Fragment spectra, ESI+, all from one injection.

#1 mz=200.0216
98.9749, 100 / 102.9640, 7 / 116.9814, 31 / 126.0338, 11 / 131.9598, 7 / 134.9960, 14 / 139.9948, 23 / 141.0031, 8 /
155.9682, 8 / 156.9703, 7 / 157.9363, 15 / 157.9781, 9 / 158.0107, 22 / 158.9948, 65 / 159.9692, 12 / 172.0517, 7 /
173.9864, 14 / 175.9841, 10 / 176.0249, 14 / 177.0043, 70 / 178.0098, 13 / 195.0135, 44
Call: Reads as calcium adduct ion (CaC6H10NO4+). Confidence 0.97. Retention 157 s.

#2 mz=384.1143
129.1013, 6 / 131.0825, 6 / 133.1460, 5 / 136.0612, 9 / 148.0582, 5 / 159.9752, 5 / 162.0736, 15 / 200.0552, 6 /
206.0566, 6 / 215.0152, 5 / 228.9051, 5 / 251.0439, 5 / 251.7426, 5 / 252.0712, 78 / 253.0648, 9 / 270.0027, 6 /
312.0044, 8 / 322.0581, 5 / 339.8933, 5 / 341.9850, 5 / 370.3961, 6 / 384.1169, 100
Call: Mass differences fit C5H8O4 to 252.0712. No formula scored well. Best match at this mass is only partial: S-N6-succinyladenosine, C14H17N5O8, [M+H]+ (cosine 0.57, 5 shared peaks). Retention 159 s.

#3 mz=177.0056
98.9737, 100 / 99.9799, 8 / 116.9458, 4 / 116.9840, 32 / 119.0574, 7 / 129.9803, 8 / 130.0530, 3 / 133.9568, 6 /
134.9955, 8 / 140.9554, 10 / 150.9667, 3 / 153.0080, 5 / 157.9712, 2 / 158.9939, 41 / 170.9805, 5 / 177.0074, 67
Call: Likely inorganic or metal-containing ion. Confidence 0.80. Retention 161 s.

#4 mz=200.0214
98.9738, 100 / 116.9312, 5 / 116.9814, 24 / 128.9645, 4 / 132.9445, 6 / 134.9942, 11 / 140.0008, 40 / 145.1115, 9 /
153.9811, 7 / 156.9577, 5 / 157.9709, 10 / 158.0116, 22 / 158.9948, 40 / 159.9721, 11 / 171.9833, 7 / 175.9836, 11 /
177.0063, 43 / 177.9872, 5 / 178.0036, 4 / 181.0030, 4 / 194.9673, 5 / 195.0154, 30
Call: Reads as calcium adduct ion (CaC6H10NO4+). Confidence 0.97. Retention 161 s.

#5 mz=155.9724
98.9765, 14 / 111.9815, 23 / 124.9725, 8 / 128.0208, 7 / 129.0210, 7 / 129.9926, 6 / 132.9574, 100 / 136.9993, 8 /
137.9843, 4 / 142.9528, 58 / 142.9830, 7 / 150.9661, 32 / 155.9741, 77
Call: Likely inorganic or metal-containing ion. Confidence 0.80. Retention 162 s.

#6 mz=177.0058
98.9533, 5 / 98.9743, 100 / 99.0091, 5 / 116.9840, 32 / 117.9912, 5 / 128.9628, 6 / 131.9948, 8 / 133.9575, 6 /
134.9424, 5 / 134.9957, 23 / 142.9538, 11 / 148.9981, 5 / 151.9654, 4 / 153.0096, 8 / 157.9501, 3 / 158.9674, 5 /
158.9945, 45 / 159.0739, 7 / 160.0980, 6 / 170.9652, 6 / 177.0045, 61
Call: Likely inorganic or metal-containing ion. Confidence 0.80. Retention 162 s.

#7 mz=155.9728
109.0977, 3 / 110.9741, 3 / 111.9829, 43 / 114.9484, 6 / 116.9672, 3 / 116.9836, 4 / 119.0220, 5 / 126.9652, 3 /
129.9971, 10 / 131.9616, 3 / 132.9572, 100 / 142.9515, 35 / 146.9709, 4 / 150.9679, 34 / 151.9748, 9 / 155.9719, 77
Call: Likely inorganic or metal-containing ion. Confidence 0.80. Retention 163 s.

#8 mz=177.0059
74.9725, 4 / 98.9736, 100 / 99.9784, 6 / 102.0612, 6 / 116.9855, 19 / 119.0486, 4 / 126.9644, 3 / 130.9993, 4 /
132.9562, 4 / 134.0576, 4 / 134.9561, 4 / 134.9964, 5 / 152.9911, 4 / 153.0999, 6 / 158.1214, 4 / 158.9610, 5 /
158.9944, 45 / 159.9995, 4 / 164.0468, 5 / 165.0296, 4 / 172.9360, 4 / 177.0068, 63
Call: Likely inorganic or metal-containing ion. Confidence 0.80. Retention 163 s.

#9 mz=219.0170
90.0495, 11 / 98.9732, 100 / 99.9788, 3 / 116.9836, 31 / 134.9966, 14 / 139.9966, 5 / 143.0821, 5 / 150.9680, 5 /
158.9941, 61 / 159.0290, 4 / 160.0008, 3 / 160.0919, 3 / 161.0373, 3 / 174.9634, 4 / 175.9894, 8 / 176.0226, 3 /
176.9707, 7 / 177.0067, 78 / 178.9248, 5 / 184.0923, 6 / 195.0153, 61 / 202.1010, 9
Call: Likely metal adduct ion. Confidence 0.79. Retention 163 s.

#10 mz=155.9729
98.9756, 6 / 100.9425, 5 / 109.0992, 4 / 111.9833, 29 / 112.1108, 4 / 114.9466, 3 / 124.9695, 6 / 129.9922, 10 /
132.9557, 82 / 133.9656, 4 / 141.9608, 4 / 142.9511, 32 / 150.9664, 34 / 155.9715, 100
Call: Likely inorganic or metal-containing ion. Confidence 0.80. Retention 164 s.

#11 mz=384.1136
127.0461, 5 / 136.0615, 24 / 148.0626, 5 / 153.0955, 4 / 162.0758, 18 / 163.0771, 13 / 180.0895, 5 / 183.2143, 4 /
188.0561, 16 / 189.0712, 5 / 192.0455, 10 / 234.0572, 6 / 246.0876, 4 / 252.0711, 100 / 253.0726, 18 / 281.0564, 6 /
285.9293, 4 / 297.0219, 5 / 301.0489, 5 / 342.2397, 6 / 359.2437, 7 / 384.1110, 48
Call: [M+H]+ of C14H17N5O8, probably S-N6-succinyladenosine, O=C(O)CC(Nc1ncnc2c1ncn2C1OC(CO)C(O)C1O)C(=O)O. Class: Purine nucleosides. Confidence 0.89. Retention 164 s.
Candidates for C14H17N5O8 [M+H]+, with the chance of each: S-N6-succinyladenosine, O=C(O)CC(Nc1ncnc2c1ncn2C1OC(CO)C(O)C1O)C(=O)O: 89%; none of these: 11%
Peak assignments: 384.1110: C14H18N5O8+ (precursor); 252.0711: C9H10N5O4+; 188.0561: C8H6N5O+; 136.0615: C5H6N5+ protonated adenine

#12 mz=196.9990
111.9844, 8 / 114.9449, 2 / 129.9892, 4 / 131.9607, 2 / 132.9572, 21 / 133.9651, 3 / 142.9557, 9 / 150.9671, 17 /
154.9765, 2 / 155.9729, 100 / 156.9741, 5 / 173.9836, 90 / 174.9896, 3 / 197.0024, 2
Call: Likely inorganic or metal-containing ion. Confidence 0.80. Retention 168 s.

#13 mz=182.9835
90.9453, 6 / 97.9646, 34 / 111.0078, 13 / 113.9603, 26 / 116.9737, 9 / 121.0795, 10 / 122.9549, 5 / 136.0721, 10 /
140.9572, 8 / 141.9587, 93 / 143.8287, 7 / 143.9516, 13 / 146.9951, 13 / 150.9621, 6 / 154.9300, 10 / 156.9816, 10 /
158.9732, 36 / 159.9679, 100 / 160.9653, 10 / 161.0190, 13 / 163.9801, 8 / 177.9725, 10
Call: Likely inorganic or metal-containing ion. Confidence 0.80. Retention 168 s.

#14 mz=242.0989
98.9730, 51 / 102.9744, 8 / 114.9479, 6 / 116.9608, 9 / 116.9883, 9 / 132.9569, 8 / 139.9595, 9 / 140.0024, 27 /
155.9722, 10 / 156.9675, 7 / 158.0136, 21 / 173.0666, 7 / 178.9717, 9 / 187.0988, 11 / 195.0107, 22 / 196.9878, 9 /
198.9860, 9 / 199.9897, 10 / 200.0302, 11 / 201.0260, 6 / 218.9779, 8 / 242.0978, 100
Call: The ion is C9H17NNaO5+. Another ion of the same compound would help confirm this. Much of the strong signal is not assigned to this ion. Retention 168 s.

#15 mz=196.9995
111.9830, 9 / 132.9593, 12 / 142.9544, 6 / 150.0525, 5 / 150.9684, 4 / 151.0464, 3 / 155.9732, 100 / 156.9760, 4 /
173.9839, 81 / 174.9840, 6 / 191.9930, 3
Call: Likely inorganic or metal-containing ion. Confidence 0.80. Retention 169 s.

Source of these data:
Organism: Mus musculus
Mass spectrometer: Bruker impact HD (Q-TOF)
Study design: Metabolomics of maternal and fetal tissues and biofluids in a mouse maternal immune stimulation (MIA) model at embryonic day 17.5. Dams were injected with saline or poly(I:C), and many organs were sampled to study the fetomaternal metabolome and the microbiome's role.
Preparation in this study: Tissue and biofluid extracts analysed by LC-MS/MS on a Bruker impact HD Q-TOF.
Time: embryonic day 17.5
Project: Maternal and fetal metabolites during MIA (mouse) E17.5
Keywords: Microbiome, pregnancy, fetomaternal
Repository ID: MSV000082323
